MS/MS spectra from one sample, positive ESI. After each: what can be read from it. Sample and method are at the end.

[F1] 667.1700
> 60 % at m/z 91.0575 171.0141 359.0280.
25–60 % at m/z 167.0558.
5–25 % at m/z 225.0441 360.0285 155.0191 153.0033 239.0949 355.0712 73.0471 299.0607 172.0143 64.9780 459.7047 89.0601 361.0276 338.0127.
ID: Small ions: 89.0601 C4H9O2+. Formula candidates: C30H35O15S+ (score 0.36, explains 84%). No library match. It comes off at 308 s.

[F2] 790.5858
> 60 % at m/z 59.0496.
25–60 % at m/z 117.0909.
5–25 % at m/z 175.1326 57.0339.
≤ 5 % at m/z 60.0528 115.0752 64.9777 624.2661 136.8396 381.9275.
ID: Likely CC(O)COC(C)COC(C)COC(C)COC(C)COC(C)COC(C)COC(C)COC(C)COC(C)COC(C)COC(C)COC(C)CO (C39H80O14, [M+NH4]+). It comes off at 306 s.
Peak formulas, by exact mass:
  m/z 175.1326 C9H19O3+
  m/z 117.0909 C6H13O2+
  m/z 59.0496 C3H7O+
  m/z 57.0339 C3H5O+
Structure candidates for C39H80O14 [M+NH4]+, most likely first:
  CC(O)COC(C)COC(C)COC(C)COC(C)COC(C)COC(C)COC(C)COC(C)COC(C)COC(C)COC(C)COC(C)CO (0.77)
  none of these (0.23)

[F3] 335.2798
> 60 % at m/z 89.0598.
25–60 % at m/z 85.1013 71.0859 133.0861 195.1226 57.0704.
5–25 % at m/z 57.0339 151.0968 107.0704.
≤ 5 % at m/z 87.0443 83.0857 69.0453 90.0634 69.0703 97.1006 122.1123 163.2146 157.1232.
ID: Tentatively 2-[2-[2-(2-decoxyethoxy)ethoxy]ethoxy]ethanol, CCCCCCCCCCOCCOCCOCCOCCO or a related isomer (C18H38O5, [M+H]+). Likely class: Organooxygen compounds. It comes off at 305 s.
Peak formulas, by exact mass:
  m/z 195.1226 C8H19O5+
  m/z 151.0968 C6H15O4+
  m/z 107.0704 C4H11O3+
  m/z 85.1013 C6H13+
  m/z 71.0859 C5H11+
  m/z 57.0704 C4H9+
  m/z 57.0339 C3H5O+
Structure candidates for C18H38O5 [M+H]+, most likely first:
  2-[2-[2-(2-decoxyethoxy)ethoxy]ethoxy]ethanol, CCCCCCCCCCOCCOCCOCCOCCO (0.69)
  none of these (0.31)

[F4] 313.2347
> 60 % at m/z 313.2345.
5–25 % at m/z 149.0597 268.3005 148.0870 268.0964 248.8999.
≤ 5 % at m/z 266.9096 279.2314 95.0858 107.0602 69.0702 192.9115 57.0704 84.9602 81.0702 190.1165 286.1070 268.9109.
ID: Best ion formula, uncertain: C18H33O4+. This scan alone may not settle the call. It comes off at 301 s.

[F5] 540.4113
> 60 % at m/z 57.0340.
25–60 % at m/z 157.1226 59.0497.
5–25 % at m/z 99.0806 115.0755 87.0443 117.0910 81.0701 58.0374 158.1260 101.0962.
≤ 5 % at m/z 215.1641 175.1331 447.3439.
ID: Likely formula C27H54O9 ([M+NH4]+, ion C27H58NO9+). It comes off at 302 s.
Peak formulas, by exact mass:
  m/z 215.1641 C12H23O3+
  m/z 175.1331 C9H19O3+
  m/z 157.1226 C9H17O2+
  m/z 117.0910 C6H13O2+
  m/z 115.0755 C6H11O2+
  m/z 101.0962 C6H13O+
  m/z 99.0806 C6H11O+
  m/z 87.0443 C4H7O2+
  m/z 81.0701 C6H9+
  m/z 59.0497 C3H7O+
  m/z 57.0340 C3H5O+
Structure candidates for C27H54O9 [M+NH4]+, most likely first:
  C=CCOCC(C)OCC(C)OCC(C)OCC(C)OCC(C)OCC(C)OCC(C)OCC(C)O (in silico) (0.19)
  C=CCOC(C)COC(C)COC(C)COC(C)COC(C)COC(C)COC(C)COC(C)CO (in silico) (0.03)
  none of these (0.78)

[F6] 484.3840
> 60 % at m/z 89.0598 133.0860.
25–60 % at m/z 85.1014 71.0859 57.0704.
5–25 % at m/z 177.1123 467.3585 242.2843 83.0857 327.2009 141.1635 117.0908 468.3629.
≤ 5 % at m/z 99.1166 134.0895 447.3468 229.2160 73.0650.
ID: Tentatively CCCCCCCCCCOCCOCCOCCOCCOCCOCCOCCO or a related isomer (C24H50O8, [M+NH4]+). It comes off at 304 s.
Peak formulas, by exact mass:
  m/z 467.3585 C24H51O8+ (loss of NH3)
  m/z 327.2009 C14H31O8+
  m/z 242.2843 C16H36N+
  m/z 177.1123 C8H17O4+
  m/z 141.1635 C10H21+
  m/z 133.0860 C6H13O3+
  m/z 117.0908 C6H13O2+
  m/z 89.0598 C4H9O2+
  m/z 85.1014 C6H13+
  m/z 83.0857 C6H11+
  m/z 71.0859 C5H11+
  m/z 57.0704 C4H9+
Structure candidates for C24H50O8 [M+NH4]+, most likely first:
  CCCCCCCCCCOCCOCCOCCOCCOCCOCCOCCO (0.67)
  none of these (0.33)

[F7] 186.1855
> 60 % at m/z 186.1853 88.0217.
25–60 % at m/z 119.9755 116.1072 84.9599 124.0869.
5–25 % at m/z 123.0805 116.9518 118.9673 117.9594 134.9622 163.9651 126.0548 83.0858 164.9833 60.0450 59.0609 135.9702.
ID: Best ion formula, uncertain: C11H24NO+. This scan alone may not settle the call. Much of the strong signal is not assigned to this ion. It comes off at 300 s.

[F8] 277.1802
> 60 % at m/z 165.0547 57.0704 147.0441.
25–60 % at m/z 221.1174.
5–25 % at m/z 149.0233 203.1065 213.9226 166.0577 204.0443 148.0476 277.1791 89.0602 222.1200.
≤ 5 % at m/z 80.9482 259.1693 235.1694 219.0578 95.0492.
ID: Tentatively 3,5-Di-tert-butyl-4-hydroxycinnamic acid, (E)-, CC(C)(C)c1cc(C=CC(=O)O)cc(C(C)(C)C)c1O (C17H24O3, [M+H]+). It comes off at 300 s.
Peak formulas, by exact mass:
  m/z 277.1791 C17H25O3+ (precursor)
  m/z 259.1693 C17H23O2+ (loss of H2O)
  m/z 235.1694 C15H23O2+ (loss of C2H2O)
  m/z 221.1174 C13H17O3+ (loss of C4H8)
  m/z 203.1065 C13H15O2+ (loss of C4H10O)
  m/z 165.0547 C9H9O3+
  m/z 149.0233 C8H5O3+
  m/z 147.0441 C9H7O2+
  m/z 57.0704 C4H9+
Structure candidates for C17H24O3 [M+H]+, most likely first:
  3,5-Di-tert-butyl-4-hydroxycinnamic acid, (E)-, CC(C)(C)c1cc(C=CC(=O)O)cc(C(C)(C)C)c1O (0.70)
  6,8-ditert-butyl-2-hydroxy-2,3-dihydrochromen-4-one, CC(C)(C)c1cc2c(c(C(C)(C)C)c1)OC(O)CC2=O (0.04)
  none of these (0.26)

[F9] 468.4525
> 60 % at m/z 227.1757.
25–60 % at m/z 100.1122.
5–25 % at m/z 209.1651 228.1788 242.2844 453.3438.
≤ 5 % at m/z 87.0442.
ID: Small ions: 100.1122 C6H14N+. Formula candidates: C28H58N3O2+ (score 0.42, explains 73%). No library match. It comes off at 306 s.

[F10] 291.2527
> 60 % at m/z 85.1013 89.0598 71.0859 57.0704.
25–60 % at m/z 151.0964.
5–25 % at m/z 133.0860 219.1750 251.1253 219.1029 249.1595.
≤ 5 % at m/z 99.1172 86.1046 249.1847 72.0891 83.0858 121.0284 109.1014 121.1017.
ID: [M+H]+ of C16H34O4; probably 2-[2-(2-decoxyethoxy)ethoxy]ethanol, CCCCCCCCCCOCCOCCOCCO or a near isomer. It comes off at 303 s.
Peak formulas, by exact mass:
  m/z 151.0964 C6H15O4+
  m/z 99.1172 C7H15+
  m/z 85.1013 C6H13+
  m/z 71.0859 C5H11+
  m/z 57.0704 C4H9+
Structure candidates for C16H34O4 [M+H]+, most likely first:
  2-[2-(2-decoxyethoxy)ethoxy]ethanol, CCCCCCCCCCOCCOCCOCCO (0.71)
  none of these (0.29)

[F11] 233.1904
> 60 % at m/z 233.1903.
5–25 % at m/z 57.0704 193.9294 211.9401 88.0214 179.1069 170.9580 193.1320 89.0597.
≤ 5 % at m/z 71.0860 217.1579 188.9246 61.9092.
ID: Best ion formula, uncertain: C16H25O+. This scan alone may not settle the call. It comes off at 298 s.

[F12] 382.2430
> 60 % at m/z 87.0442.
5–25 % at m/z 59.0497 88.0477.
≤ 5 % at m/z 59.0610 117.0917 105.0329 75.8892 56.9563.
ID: Likely formula C17H32O8 ([M+NH4]+, ion C17H36NO8+). This scan alone may not settle the call. It comes off at 309 s.
Peak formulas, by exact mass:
  m/z 87.0442 C4H7O2+
  m/z 59.0497 C3H7O+

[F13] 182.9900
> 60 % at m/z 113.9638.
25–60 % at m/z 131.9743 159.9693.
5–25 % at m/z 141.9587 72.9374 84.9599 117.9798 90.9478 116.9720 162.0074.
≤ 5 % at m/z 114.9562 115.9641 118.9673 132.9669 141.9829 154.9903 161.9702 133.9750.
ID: Reads as inorganic or metal-containing ion. It comes off at 301 s.

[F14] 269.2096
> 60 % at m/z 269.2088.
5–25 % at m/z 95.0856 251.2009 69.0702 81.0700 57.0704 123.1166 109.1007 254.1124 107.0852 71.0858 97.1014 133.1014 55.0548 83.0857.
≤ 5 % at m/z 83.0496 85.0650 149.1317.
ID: Best ion formula, uncertain: C16H29O3+. It comes off at 301 s.
Peak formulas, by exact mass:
  m/z 269.2088 C16H29O3+ (precursor)
  m/z 251.2009 C16H27O2+ (loss of H2O)
  m/z 149.1317 C11H17+
  m/z 133.1014 C10H13+
  m/z 123.1166 C9H15+
  m/z 109.1007 C8H13+
  m/z 107.0852 C8H11+
  m/z 97.1014 C7H13+
  m/z 95.0856 C7H11+
  m/z 85.0650 C5H9O+
  m/z 83.0857 C6H11+
  m/z 83.0496 C5H7O+
  m/z 81.0700 C6H9+
  m/z 71.0858 C5H11+
  m/z 69.0702 C5H9+
  m/z 57.0704 C4H9+
  m/z 55.0548 C4H7+

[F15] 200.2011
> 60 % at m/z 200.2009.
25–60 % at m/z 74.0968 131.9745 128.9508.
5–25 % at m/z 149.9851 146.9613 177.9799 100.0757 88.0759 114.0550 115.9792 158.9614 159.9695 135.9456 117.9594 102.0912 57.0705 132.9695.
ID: The ion is C12H26NO+. This scan alone may not settle the call. Much of the strong signal is not assigned to this ion. It comes off at 303 s.

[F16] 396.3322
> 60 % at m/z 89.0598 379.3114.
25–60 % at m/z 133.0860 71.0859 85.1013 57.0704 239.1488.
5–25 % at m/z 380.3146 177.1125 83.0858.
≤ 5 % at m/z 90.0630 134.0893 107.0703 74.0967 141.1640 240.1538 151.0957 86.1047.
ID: Tentatively 2-[2-[2-[2-(2-decoxyethoxy)ethoxy]ethoxy]ethoxy]ethanol, CCCCCCCCCCOCCOCCOCCOCCOCCO or a related isomer (C20H42O6, [M+NH4]+). It comes off at 302 s.
Peak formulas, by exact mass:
  m/z 239.1488 C10H23O6+
  m/z 177.1125 C8H17O4+
  m/z 133.0860 C6H13O3+
  m/z 89.0598 C4H9O2+
  m/z 85.1013 C6H13+
  m/z 83.0858 C6H11+
  m/z 71.0859 C5H11+
  m/z 57.0704 C4H9+
Structure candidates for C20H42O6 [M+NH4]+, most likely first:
  2-[2-[2-[2-(2-decoxyethoxy)ethoxy]ethoxy]ethoxy]ethanol, CCCCCCCCCCOCCOCCOCCOCCOCCO (0.52)
  CCCCC(C)CCCCOCCOCCOCCOCCOCCO (0.06)
  CCCCCCC(C)CCOCCOCCOCCOCCOCCO (0.05)
  CC(C)CCCCCCCOCCOCCOCCOCCOCCO (0.04)
  CCCCCC(C)CCCOCCOCCOCCOCCOCCO (0.04)
  none of these (0.29)

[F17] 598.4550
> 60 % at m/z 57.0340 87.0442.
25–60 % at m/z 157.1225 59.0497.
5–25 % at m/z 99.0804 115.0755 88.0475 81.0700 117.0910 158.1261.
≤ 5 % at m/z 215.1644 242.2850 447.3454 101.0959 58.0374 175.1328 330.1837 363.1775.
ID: Best ion formula, uncertain: C30H64NO10+. It comes off at 310 s.
Peak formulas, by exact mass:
  m/z 215.1644 C12H23O3+
  m/z 157.1225 C9H17O2+
  m/z 117.0910 C6H13O2+
  m/z 115.0755 C6H11O2+
  m/z 99.0804 C6H11O+
  m/z 87.0442 C4H7O2+
  m/z 81.0700 C6H9+
  m/z 59.0497 C3H7O+
  m/z 57.0340 C3H5O+
Structure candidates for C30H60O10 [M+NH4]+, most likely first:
  C=CCOCC(C)OCC(C)OCC(C)OCC(C)OCC(C)OCC(C)OCC(C)OCC(C)OCC(C)O (in silico) (0.11)
  none of these (0.89)

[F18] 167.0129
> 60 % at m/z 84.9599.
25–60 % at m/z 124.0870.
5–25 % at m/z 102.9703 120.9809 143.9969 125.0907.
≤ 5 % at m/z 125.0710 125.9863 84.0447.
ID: Probably not a sample metabolite as such: calcium adduct ion, CaC5H7N2O2+. It comes off at 304 s.

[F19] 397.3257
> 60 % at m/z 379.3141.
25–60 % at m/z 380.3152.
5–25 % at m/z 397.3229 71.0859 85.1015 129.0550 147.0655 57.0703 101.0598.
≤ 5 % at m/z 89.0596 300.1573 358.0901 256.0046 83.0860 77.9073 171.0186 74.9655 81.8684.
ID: Precursor loses H2O to 379.3141. Small ions: 85.1015 C6H13+, 71.0859 C5H11+, 57.0703 C4H9+. Formula candidates: C26H41N2O+ (score 0.21, explains 53%). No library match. It comes off at 300 s.

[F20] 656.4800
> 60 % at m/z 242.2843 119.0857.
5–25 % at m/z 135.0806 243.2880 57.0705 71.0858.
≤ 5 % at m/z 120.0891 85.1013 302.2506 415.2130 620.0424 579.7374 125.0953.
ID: Small ions: 71.0858 C5H11+, 57.0705 C4H9+. Formula: undetermined. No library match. It comes off at 305 s.

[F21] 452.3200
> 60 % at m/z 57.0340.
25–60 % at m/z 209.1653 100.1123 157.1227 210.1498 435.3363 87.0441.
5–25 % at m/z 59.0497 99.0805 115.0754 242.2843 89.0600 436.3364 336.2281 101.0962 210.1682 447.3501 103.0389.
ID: Small ions: 103.0389 C4H7O3+, 100.1123 C6H14N+, 89.0600 C4H9O2+, 87.0441 C4H7O2+, 59.0497 C3H7O+, 57.0340 C3H5O+. Formula: undetermined. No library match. It comes off at 305 s.

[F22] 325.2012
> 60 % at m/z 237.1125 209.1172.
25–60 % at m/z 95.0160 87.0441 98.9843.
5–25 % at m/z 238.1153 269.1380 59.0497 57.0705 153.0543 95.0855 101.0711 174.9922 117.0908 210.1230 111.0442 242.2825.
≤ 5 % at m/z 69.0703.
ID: Likely formula C18H28O5 ([M+H]+, ion C18H29O5+). This scan alone may not settle the call. It comes off at 303 s.
Peak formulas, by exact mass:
  m/z 269.1380 C14H21O5+ (loss of C4H8)
  m/z 237.1125 C13H17O4+ (loss of C5H12O)
  m/z 209.1172 C12H17O3+
  m/z 153.0543 C8H9O3+
  m/z 117.0908 C6H13O2+
  m/z 111.0442 C6H7O2+
  m/z 95.0855 C7H11+
  m/z 87.0441 C4H7O2+
  m/z 69.0703 C5H9+
  m/z 59.0497 C3H7O+
  m/z 57.0705 C4H9+

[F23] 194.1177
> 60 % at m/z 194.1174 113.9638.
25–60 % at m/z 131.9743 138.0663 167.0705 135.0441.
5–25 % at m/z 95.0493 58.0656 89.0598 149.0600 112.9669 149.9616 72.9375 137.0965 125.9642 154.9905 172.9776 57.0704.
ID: Likely formula C11H15NO2 ([M+H]+, ion C11H16NO2+). It comes off at 302 s.

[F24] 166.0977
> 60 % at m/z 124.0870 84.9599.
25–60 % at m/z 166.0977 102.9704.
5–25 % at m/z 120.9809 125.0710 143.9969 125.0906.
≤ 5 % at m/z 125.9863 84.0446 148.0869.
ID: Likely formula C8H11N3O ([M+H]+, ion C8H12N3O+). Much of the strong signal is not assigned to this ion. It comes off at 305 s.

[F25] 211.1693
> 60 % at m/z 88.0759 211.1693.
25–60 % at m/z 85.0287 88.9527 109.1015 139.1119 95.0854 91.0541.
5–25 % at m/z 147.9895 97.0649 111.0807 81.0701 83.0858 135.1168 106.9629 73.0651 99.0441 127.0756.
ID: The ion is C13H23O2+. It comes off at 299 s.
Peak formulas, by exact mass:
  m/z 211.1693 C13H23O2+ (precursor)
  m/z 139.1119 C9H15O+ (loss of C4H8O)
  m/z 135.1168 C10H15+ (loss of C3H8O2)
  m/z 127.0756 C7H11O2+ (loss of C6H12)
  m/z 111.0807 C7H11O+
  m/z 109.1015 C8H13+
  m/z 99.0441 C5H7O2+
  m/z 97.0649 C6H9O+
  m/z 95.0854 C7H11+
  m/z 91.0541 C7H7+
  m/z 85.0287 C4H5O2+
  m/z 83.0858 C6H11+
  m/z 81.0701 C6H9+
  m/z 73.0651 C4H9O+

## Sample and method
Instrument: Q Exactive
Study design: Data set from a Q Exactive LC-MS/MS study of a cyclic peptide natural product, 94NPD2, which is similar to veraguamides. The runs include the sample, related fraction, blanks and a standard mix; no comparison between biological conditions is designed.
Run details: run type: blank; method: Q Exactive, Vanquish, DDA, positive mode
Study: cyclic peptide 94NPD2 - positive mode
